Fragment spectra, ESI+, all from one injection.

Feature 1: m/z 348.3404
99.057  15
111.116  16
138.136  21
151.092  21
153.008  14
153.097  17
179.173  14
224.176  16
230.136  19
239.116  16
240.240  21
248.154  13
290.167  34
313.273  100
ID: Low-mass fragments fit 111.116 C8H15+, 99.057 C4H7N2O+. No formula scored well. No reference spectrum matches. RT = 18.3 min

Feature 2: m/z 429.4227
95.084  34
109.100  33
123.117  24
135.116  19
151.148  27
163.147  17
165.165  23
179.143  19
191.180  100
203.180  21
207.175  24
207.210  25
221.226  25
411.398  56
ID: Low-mass fragments fit 165.165 C12H21+. No formula scored well. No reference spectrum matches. RT = 18.3 min

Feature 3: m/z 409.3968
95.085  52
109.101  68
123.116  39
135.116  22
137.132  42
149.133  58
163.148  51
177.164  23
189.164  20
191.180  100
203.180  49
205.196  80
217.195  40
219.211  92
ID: No formula scored well. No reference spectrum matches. RT = 18.4 min

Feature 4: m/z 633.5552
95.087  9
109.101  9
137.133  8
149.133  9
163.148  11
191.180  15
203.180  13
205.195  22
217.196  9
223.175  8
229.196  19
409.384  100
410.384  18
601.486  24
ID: Low-mass fragments fit 163.148 C12H19+, 149.133 C11H17+, 137.133 C10H17+, 95.087 C7H11+. No formula scored well. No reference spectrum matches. RT = 18.5 min

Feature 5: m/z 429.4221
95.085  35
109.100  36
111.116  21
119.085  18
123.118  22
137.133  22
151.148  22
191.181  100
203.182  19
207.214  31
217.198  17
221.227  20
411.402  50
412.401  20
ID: Low-mass fragments fit 151.148 C11H19+, 137.133 C10H17+, 123.118 C9H15+, 111.116 C8H15+. No formula scored well. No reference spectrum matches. RT = 18.7 min

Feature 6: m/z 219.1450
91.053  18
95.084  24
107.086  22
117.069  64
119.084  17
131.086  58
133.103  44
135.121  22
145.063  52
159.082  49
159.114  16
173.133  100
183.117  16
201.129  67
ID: Low-mass fragments fit 107.086 C8H11+. No formula scored well. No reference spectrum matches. RT = 18.8 min

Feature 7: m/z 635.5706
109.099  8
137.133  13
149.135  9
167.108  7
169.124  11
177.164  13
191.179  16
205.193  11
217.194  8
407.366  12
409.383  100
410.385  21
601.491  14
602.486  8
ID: Low-mass fragments fit 169.124 C10H17O2+, 137.133 C10H17+. Tentative formulas, best first: C44H75O2+ (score 0.24, explains 86%). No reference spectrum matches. RT = 18.9 min

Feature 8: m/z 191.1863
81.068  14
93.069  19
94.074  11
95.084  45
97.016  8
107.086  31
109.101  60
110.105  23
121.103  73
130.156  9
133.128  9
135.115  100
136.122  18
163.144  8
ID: No formula scored well. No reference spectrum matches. RT = 18.9 min

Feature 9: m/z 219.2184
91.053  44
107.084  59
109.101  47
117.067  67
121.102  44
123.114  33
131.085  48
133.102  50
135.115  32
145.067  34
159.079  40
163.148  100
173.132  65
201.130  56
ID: No formula scored well. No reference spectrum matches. RT = 19.0 min

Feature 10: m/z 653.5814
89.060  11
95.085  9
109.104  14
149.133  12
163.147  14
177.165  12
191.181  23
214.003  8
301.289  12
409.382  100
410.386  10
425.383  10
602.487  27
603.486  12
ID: Low-mass fragments fit 149.133 C11H17+, 89.060 C4H9O2+. Tentative formulas, best first: C39H77N2O5+ (score 0.11, explains 80%). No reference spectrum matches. RT = 19.0 min

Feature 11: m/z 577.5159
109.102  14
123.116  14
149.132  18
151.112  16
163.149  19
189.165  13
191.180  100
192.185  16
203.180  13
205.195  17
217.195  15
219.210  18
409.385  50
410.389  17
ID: Low-mass fragments fit 163.149 C12H19+, 109.102 C8H13+. No formula scored well. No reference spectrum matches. RT = 19.0 min

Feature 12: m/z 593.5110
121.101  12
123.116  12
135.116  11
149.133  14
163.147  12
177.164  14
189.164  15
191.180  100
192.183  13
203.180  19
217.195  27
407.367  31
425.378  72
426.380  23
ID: Low-mass fragments fit 149.133 C11H17+. No formula scored well. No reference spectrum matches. RT = 19.1 min

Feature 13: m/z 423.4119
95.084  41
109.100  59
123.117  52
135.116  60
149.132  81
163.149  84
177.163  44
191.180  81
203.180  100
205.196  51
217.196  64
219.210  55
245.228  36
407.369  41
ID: Low-mass fragments fit 163.149 C12H19+. No formula scored well. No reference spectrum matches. RT = 19.1 min

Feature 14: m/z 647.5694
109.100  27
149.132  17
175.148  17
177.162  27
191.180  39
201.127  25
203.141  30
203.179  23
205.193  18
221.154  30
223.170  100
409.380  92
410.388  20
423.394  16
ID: Tentative formulas, best first: C45H75O2+ (score 0.10, explains 96%). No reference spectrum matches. RT = 19.2 min

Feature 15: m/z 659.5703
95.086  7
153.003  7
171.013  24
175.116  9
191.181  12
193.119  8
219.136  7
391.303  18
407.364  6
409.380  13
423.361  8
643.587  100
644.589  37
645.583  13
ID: Low-mass fragments fit 95.086 C7H11+. No formula scored well. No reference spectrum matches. RT = 19.3 min

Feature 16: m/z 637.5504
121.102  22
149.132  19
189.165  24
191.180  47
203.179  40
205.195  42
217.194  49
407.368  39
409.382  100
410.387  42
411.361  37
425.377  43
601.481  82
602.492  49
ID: No formula scored well. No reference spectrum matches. RT = 19.3 min

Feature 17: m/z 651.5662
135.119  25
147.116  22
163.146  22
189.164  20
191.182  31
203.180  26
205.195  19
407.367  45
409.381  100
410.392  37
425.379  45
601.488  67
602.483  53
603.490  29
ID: Ion formula probably C39H75N2O5+. This ion alone may not settle the call. RT = 19.4 min.
Peaks: 147.116 C11H15+; 163.146 C12H19+; 189.164 C14H21+; 203.180 C15H23+; 205.195 C15H25+; 407.367 C25H47N2O2+; 409.381 C25H49N2O2+

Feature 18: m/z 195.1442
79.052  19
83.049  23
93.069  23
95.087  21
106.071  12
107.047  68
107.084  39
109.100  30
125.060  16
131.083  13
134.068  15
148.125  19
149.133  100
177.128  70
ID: No formula scored well. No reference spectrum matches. RT = 19.4 min

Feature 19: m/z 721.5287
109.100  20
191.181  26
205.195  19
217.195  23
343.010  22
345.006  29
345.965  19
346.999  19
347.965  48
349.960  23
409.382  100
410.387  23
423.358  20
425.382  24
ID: No formula scored well. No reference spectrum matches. RT = 19.5 min

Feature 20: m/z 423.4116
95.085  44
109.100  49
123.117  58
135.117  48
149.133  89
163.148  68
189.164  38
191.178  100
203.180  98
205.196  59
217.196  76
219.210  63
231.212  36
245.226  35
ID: Low-mass fragments fit 149.133 C11H17+, 135.117 C10H15+, 123.117 C9H15+. No formula scored well. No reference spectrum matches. RT = 19.6 min

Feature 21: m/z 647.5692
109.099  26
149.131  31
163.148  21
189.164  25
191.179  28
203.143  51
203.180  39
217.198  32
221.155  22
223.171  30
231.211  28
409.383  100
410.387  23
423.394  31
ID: Tentative formulas, best first: C45H75O2+ (score 0.12, explains 91%). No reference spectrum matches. RT = 19.6 min

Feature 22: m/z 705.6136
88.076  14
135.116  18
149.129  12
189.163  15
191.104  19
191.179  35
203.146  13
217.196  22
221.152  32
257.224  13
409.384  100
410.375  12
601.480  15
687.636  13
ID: Low-mass fragments fit 88.076 C4H10NO+. No formula scored well. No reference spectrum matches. RT = 19.9 min

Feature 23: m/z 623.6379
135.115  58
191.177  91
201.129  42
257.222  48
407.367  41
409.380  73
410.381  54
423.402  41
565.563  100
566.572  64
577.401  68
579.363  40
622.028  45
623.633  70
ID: No formula scored well. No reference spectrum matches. RT = 19.9 min

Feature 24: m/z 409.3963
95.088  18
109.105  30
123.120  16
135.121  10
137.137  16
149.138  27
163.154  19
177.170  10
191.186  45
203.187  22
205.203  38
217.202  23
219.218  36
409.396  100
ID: The ion at 205.203 would be the monomer if this is a proton-bound dimer. Low-mass fragments fit 163.154 C6H19N4O+, 149.138 C5H17N4O+. No formula scored well. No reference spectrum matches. RT = 20.0 min

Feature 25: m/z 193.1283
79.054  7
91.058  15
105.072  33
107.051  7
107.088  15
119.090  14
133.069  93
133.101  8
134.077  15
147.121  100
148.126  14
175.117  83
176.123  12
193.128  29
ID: Mass differences fit H2O to 175.117, CH2O2 to 147.121. No formula scored well. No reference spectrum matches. RT = 20.0 min

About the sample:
Source given for the study: eudicotyledons
Mass spectrometer: Maxis II q-TOF
Preparation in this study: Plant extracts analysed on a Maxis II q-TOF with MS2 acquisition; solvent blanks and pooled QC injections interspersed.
Data set: Various plant parts
